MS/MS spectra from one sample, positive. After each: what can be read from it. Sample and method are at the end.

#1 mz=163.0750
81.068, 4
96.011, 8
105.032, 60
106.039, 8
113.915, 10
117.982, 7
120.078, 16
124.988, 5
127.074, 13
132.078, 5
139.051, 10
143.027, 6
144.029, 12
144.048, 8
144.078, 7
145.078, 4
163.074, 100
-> Likely formula C10H10O2 ([M+H]+, ion C10H11O2+). RT = 0.6 min

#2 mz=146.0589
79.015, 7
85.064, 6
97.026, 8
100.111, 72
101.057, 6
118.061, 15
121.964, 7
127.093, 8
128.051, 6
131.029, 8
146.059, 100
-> Best ion formula, uncertain: C9H8NO+. This scan alone may not settle the call. RT = 0.7 min

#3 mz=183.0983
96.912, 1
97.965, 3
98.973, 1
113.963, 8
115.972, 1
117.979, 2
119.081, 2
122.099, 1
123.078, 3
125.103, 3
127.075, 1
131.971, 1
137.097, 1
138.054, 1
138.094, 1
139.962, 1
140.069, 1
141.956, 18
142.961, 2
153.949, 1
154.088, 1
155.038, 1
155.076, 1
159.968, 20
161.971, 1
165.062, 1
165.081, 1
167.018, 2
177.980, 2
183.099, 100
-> Reads as inorganic or metal-containing ion. RT = 0.8 min

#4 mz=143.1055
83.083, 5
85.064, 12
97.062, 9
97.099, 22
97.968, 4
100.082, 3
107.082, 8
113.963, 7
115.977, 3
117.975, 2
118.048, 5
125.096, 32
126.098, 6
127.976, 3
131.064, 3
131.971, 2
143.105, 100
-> Composition C8H15O2+; not identified further. This scan alone may not settle the call. RT = 0.9 min

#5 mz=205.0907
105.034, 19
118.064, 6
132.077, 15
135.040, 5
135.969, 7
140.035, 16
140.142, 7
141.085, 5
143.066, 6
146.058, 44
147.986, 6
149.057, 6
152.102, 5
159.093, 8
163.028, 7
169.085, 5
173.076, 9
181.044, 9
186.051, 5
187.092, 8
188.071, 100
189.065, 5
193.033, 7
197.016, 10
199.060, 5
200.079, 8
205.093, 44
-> Unassigned. RT = 0.9 min

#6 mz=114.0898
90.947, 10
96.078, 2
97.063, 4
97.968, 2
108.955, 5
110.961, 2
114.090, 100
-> Losses from the precursor: NH3 to 97.063, H2O to 96.078. RT = 0.9 min

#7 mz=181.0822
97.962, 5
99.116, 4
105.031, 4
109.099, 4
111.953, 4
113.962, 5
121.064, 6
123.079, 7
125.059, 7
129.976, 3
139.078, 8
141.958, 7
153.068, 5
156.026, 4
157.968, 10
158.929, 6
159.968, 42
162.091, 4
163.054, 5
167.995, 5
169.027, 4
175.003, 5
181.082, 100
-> Reads as inorganic or metal-containing ion. This scan alone may not settle the call. RT = 1.1 min

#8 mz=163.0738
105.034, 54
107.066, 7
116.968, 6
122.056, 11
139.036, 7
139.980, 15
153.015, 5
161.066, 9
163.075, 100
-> Best ion formula, uncertain: C10H11O2+. This scan alone may not settle the call. RT = 1.1 min.
Candidates for C10H10O2 [M+H]+, with the chance of each: Allyl benzoate, C=CCOC(=O)c1ccccc1 35%; Benzoylacetone, CC(=O)CC(=O)c1ccccc1 12%; none of these 53%

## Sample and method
Sample origin: Homo sapiens
MS platform: maXis
Material: feces
Project: Danone fermentation study
Repository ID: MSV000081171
